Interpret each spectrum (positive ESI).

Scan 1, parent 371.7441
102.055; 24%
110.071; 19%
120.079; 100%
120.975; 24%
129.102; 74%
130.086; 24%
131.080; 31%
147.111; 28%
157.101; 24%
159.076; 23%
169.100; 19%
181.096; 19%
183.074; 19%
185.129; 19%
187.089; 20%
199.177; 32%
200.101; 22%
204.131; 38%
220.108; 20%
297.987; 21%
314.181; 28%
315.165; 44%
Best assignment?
Fragments with one fitting formula: 169.100 C13H13+, 159.076 C6H11N2O3+, 157.101 C12H13+, 102.055 C4H8NO2+. No confident formula. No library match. tR 2.7 min.

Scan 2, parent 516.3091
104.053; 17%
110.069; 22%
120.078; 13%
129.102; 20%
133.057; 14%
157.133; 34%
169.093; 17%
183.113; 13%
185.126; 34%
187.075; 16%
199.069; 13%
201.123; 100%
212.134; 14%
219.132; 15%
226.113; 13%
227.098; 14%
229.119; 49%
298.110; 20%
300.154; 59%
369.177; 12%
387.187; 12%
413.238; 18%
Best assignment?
Fragments with one fitting formula: 157.133 C8H17N2O+. No confident formula. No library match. tR 2.7 min.

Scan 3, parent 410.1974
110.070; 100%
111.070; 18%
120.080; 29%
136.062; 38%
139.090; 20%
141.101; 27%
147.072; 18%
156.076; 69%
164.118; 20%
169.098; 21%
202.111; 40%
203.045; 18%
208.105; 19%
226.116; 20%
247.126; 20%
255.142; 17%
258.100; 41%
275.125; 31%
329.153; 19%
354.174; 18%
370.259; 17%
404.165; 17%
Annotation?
Fragments with one fitting formula: 120.080 C8H10N+, 110.070 C5H8N3+. Often a marker: 120.080 (phenylalanine immonium), 110.070 (histidine immonium); isomers are possible. No confident formula. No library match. tR 2.7 min.

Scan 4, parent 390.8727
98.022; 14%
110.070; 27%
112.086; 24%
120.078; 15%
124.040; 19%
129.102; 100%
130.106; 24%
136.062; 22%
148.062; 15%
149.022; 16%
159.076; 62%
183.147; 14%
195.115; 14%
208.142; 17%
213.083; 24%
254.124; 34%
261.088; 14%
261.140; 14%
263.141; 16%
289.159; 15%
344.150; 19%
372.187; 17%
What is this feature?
Fragments with one fitting formula: 159.076 C6H11N2O3+, 112.086 C5H10N3+, 110.070 C5H8N3+, 98.022 C4H4NO2+. Often a marker: 110.070 (histidine immonium); isomers are possible. No confident formula. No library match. tR 2.8 min.

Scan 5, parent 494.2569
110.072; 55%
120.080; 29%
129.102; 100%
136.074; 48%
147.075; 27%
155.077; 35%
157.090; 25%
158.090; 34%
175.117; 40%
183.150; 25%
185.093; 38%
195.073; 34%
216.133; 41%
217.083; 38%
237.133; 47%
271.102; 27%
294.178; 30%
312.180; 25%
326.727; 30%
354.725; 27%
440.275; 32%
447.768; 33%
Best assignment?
Fragments with one fitting formula: 147.075 C5H11N2O3+, 120.080 C8H10N+. Often a marker: 120.080 (phenylalanine immonium); isomers are possible. No confident formula. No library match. tR 2.8 min.

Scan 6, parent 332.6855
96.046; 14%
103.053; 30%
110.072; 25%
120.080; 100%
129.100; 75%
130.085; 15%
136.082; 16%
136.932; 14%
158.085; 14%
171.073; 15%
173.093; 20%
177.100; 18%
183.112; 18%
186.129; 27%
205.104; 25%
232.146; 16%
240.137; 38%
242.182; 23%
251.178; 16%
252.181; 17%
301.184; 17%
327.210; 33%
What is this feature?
Fragments with one fitting formula: 120.080 C8H10N+, 103.053 C8H7+. Often a marker: 120.080 (phenylalanine immonium); isomers are possible. No confident formula. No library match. tR 2.8 min.

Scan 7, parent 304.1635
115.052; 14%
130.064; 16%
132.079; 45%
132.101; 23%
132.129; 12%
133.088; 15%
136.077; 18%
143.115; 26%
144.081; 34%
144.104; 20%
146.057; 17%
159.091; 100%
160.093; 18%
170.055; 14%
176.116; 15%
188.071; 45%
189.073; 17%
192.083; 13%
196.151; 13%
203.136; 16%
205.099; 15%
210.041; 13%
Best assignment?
[M+H]+ of C16H21N3O3; a weak lead is Val-trp, CC(C)C(N)C(=O)NC(Cc1c[nH]c2ccccc12)C(=O)O or something close to it. tR 2.9 min.

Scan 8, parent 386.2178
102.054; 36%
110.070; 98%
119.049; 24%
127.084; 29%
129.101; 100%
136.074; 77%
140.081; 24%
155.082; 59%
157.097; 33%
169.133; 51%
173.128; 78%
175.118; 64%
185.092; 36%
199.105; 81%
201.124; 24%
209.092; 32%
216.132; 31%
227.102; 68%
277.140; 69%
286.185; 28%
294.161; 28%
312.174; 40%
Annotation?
Fragments with one fitting formula: 169.133 C9H17N2O+, 110.070 C5H8N3+, 102.054 C4H8NO2+. Often a marker: 110.070 (histidine immonium); isomers are possible. Tentative formulas, best first: C20H28N5O3+, score 0.16. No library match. tR 3.0 min.

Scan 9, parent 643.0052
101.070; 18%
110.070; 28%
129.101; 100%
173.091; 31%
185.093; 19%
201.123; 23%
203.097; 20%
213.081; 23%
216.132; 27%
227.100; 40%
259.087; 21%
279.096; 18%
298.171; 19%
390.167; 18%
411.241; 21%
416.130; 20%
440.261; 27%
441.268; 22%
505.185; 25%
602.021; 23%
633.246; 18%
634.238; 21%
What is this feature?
Fragments with one fitting formula: 173.091 C7H13N2O3+, 110.070 C5H8N3+, 101.070 C4H9N2O+. Often a marker: 110.070 (histidine immonium); isomers are possible. No confident formula. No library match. tR 3.1 min.

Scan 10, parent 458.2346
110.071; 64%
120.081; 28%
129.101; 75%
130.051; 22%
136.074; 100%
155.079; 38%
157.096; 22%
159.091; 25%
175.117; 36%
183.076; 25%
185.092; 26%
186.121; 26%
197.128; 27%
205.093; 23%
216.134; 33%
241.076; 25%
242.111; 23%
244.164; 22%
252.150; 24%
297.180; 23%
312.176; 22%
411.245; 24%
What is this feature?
Losses from the precursor: C6H10O4 to 312.176. Fragments with one fitting formula: 159.091 C10H11N2+. Often a marker: 159.091 (tryptophan immonium); isomers are possible. No confident formula. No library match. tR 3.1 min.

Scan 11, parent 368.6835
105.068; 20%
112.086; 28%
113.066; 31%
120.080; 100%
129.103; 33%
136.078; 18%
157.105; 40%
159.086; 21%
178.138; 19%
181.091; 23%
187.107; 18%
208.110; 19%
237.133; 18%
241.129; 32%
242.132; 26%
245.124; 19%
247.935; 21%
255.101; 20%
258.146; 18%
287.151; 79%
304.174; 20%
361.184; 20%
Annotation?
Fragments with one fitting formula: 120.080 C8H10N+, 112.086 C5H10N3+. Often a marker: 120.080 (phenylalanine immonium); isomers are possible. No confident formula. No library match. tR 3.1 min.

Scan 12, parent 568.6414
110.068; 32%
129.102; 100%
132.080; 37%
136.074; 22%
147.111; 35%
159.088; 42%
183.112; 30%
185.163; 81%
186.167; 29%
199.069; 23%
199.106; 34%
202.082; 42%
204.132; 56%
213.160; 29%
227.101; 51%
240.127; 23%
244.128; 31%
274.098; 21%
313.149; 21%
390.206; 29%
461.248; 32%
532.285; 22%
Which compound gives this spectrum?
Fragments with one fitting formula: 147.111 C6H15N2O2+, 132.080 C9H10N+. No confident formula. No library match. tR 3.2 min.

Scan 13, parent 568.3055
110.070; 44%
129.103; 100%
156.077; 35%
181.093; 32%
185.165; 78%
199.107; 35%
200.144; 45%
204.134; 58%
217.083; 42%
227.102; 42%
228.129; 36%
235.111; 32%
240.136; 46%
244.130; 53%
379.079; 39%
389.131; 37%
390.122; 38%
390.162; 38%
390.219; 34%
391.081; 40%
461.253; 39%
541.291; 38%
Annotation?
Fragments with one fitting formula: 110.070 C5H8N3+. Often a marker: 110.070 (histidine immonium); isomers are possible. No confident formula. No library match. tR 3.3 min.

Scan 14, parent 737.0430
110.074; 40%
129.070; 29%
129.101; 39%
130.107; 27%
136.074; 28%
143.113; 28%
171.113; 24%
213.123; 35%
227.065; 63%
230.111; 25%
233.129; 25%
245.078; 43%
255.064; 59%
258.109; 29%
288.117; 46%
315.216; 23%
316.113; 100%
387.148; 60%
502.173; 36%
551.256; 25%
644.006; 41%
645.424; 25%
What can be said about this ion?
Fragments with one fitting formula: 129.070 C10H9+. No confident formula. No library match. tR 3.4 min.

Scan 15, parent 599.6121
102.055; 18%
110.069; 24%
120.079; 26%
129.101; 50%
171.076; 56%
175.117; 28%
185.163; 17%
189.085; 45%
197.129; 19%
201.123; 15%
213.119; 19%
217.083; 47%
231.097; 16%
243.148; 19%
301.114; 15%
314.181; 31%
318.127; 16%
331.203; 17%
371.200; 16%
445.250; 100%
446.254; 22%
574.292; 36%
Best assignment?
Fragments with one fitting formula: 171.076 C7H11N2O3+, 102.055 C4H8NO2+. No confident formula. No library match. tR 3.4 min.

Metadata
Species: Mus musculus
Instrument: maXis
Preparation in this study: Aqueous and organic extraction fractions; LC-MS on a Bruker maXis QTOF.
Study design: Control mouse dataset with aqueous (A) and organic (B) extraction fractions of numbered samples, plus chow, stool, control and QC samples. Runs are triplicate injections of each sample.
Extract: aqueous
Data set: Mouse dataset
